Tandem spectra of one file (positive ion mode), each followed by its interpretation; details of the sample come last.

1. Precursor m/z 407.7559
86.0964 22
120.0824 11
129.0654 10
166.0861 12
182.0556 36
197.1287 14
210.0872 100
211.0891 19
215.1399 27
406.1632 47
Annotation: Low-mass fragments fit 129.0654 C5H9N2O2+, 86.0964 C5H12N+. No confident formula. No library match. Elutes at 3.1 min.

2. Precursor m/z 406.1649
86.0939 5
120.0816 7 C8H10N+
182.0561 45 C7H8N3O3+
210.0872 100 C9H12N3O3+ (loss of C10H13ClN2)
211.0906 12
406.1632 46 C19H25ClN5O3+ (precursor)
Annotation: Best ion formula, uncertain: C19H25ClN5O3+. Elutes at 3.1 min.

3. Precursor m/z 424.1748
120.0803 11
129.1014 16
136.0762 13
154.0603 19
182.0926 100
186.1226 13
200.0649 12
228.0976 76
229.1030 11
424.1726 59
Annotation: Low-mass fragments fit 154.0603 C6H8N3O2+, 136.0762 C8H10NO+, 120.0803 C8H10N+. No confident formula. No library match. Elutes at 3.1 min.

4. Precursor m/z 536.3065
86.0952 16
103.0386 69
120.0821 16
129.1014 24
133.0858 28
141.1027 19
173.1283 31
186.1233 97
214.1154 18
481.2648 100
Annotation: Low-mass fragments fit 173.1283 C8H17N2O2+, 141.1027 C7H13N2O+, 133.0858 C6H13O3+, 103.0386 C4H7O3+. No confident formula. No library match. Elutes at 3.2 min.

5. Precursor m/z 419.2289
86.0969 23 C5H12N+
142.1232 21 C8H16NO+
146.0603 17 C9H8NO+
159.0912 13 C10H11N2+
187.1451 16
188.0705 100 C11H10NO2+
189.0729 13
205.0965 32 C11H13N2O2+
215.1388 8 C10H19N2O3+
306.1449 25 C15H20N3O4+ (loss of C6H11NO)
Annotation: Tentatively CCC(C)C(N)C(=O)NC(C(=O)NC(Cc1c[nH]c2ccccc12)C(=O)O)C(C)O or a related isomer (C21H30N4O5, [M+H]+). Class: Polypeptides. Elutes at 3.3 min.
Possible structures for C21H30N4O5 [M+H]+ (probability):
0.33 CCC(C)C(N)C(=O)NC(C(=O)NC(Cc1c[nH]c2ccccc12)C(=O)O)C(C)O
0.03 CCC(C)C(NC(=O)C(N)C(C)O)C(=O)NC(Cc1c[nH]c2ccccc12)C(=O)O
0.64 something else

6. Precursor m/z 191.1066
91.0534 25 C7H7+ (loss of C5H8O2)
105.0689 12 C8H9+ (loss of C4H6O2)
107.0492 9 C7H7O+ (loss of C5H8O)
115.0553 26
116.0578 6
117.0701 100 C9H9+ (loss of C3H6O2)
118.0793 10
128.0574 5
130.0747 4
145.0994 9
Annotation: Best ion formula, uncertain: C12H15O2+. May be an in-source fragment. Elutes at 4.0 min.

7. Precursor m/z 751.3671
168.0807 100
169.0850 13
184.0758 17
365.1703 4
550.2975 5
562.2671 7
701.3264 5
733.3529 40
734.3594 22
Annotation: Losses from the precursor: H2O to 733.3529. Candidate ion formulas, none certain: C37H55N2O14+ (score 0.10, explains 93%). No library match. Elutes at 4.2 min.

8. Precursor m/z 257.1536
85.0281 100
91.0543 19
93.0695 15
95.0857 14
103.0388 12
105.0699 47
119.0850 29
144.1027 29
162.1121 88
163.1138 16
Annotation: Low-mass fragments fit 119.0850 C9H11+, 105.0699 C8H9+, 95.0857 C7H11+, 93.0695 C7H9+, 91.0543 C7H7+, 85.0281 C4H5O2+. No confident formula. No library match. Elutes at 4.6 min.

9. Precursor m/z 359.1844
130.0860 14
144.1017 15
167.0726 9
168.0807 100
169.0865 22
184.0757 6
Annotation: Low-mass fragments fit 144.1017 C7H14NO2+, 130.0860 C6H12NO2+. No confident formula. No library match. Elutes at 4.7 min.

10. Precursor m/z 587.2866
344.1732 17 C19H24N2O4+•
360.2106 20
390.1822 15
404.1978 32
419.2171 23 C22H31N2O6+ (loss of C11H8N2)
462.2030 100
463.2095 98
464.2148 47
465.2226 15
587.2805 22 C33H39N4O6+ (precursor)
Annotation: Ion C33H39N4O6+, likely [M+H]+ of C33H38N4O6; structure open. Class: Tetrapyrroles and derivatives. Elutes at 4.7 min.
Possible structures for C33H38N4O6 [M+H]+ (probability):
0.12 C=CC1=C(C)C(=O)NC1=CC1=NC(=Cc2[nH]c(CC3NC(=O)C(CC)=C3C)c(C)c2CCC(=O)O)C(CCC(=O)O)=C1C (in silico)
0.88 something else

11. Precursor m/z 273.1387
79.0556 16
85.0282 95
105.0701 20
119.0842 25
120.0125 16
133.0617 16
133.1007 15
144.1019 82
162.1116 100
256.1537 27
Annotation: Low-mass fragments fit 144.1019 C7H14NO2+, 133.1007 C10H13+, 105.0701 C8H9+. No confident formula. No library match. Elutes at 4.7 min.

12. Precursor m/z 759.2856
297.1233 39 C17H17N2O3+
298.1265 6
473.1557 16 C23H25N2O9+
523.2343 10 C31H31N4O4+
583.2537 49
584.2566 17
585.2709 13
741.2761 22 C39H41N4O11+ (loss of H2O)
742.2733 11
759.2867 100 C39H43N4O12+ (precursor)
Annotation: Ion C39H43N4O12+, likely [M+H]+ of C39H42N4O12; structure open. Elutes at 4.8 min.

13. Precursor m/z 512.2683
133.1020 52 C10H13+
142.9383 100
145.1014 74 C11H13+
157.1011 56 C12H13+
159.1153 41
211.1474 32 C16H19+
321.2579 89 C24H33+ (loss of C2H9NO7S)
339.2670 81 C24H35O+ (loss of C2H7NO6S)
395.2557 81
451.2428 28
Annotation: Best ion formula, uncertain: C26H42NO7S+. Elutes at 4.9 min.
Possible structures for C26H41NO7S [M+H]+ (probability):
0.13 CC(CCC(=O)NCC(=O)O)C1CCC2C3CC=C4CC(OS(=O)(=O)O)CCC4(C)C3CCC12C
0.87 something else

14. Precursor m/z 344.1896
95.0851 7 C7H11+
139.0207 12 C7H7OS+
155.1416 5
168.0782 5
222.1858 32 C14H24NO+ (loss of C3H6O3S)
223.1701 11
239.1467 100 C14H23OS+ (loss of C3H7NO3)
240.1519 9
240.1974 6
344.1900 6 C17H30NO4S+ (precursor)
Annotation: Best ion formula, uncertain: C17H30NO4S+. Elutes at 5.0 min.

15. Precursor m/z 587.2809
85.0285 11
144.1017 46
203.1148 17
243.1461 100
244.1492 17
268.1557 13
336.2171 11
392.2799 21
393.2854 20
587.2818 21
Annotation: Low-mass fragments fit 144.1017 C7H14NO2+, 85.0285 C4H5O2+. No confident formula. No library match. Elutes at 5.3 min.

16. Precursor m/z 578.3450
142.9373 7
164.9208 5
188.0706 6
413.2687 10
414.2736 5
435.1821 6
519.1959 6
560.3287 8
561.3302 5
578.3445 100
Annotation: Likely Phe-CA, CC(CCC(=O)NC(Cc1ccccc1)C(=O)O)C1CCC2C3C(O)CC4CC(O)CCC4(C)C3CC(O)C12C or a close isomer (C33H49NO6, [M+Na]+). Elutes at 5.5 min.

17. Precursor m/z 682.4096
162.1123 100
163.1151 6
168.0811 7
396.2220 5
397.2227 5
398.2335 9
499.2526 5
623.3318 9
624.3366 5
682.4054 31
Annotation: Low-mass fragments fit 168.0811 C12H10N+, 162.1123 C7H16NO3+. No confident formula. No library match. Elutes at 5.7 min.

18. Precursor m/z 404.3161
103.0505 4
120.0803 100 C8H10N+
121.0629 5
121.0843 19
131.0483 9 C9H7O+
166.0856 41 C9H12NO2+
Annotation: Likely Phe-C16:0, CCCCCCCCCCCCCCCC(=O)NC(Cc1ccccc1)C(=O)O or a close isomer (C25H41NO3, [M+H]+). Elutes at 8.2 min.
Possible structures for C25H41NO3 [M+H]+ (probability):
0.82 Phe-C16:0, CCCCCCCCCCCCCCCC(=O)NC(Cc1ccccc1)C(=O)O
0.18 something else

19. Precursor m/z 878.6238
252.2696 28
264.2691 100 C18H34N+
265.2743 21
282.2801 14
506.4905 20 C33H64NO2+
518.4932 57 C34H64NO2+
519.5007 32
520.5016 12
536.5044 85 C34H66NO3+
537.5094 34
Annotation: Tentatively the lipid Hex2Cer 34:1;O3 (C46H87NO14, [M+H]+). Elutes at 9.2 min.

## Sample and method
Source: Homo sapiens
Acquired on: maXis
Preparation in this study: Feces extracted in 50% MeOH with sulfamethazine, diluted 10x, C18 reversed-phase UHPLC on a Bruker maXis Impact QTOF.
Study design: Fecal samples from people with HIV who use opioids and methamphetamine were profiled by untargeted metabolomics. Each sample was run with and without a buffer, alongside blanks and standard mixes. The design mainly compares the two preparations.
Material: feces
Extract: 50% methanol
Method: C18 RP-UHPLC, Bruker maXis Impact
Clinical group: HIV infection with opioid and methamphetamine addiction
Treatment: with buffer
Dataset: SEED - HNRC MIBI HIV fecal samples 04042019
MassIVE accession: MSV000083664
